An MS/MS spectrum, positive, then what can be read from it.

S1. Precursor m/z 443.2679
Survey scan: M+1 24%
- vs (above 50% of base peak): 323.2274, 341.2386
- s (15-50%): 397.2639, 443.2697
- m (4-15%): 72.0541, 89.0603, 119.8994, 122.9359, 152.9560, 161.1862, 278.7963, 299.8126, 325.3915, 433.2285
Mass differences fit CH2O2 to 397.2639. By mass alone: 89.0603 C4H9O2+. Ranked ion formulas (unconfirmed): C20H45O6P2+ 0.23. Retention 11.2 min. Energy setting: 35.

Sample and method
Source: Vibrio cholerae
Mass spectrometer: Thermo Fusion Orbitrap
Study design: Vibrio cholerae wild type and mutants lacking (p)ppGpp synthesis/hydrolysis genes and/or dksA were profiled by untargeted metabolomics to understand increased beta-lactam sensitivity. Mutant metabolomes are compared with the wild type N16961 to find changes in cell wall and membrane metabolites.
Strain: N16961 background
Material: bacterial cells
Method: rp pos
Sample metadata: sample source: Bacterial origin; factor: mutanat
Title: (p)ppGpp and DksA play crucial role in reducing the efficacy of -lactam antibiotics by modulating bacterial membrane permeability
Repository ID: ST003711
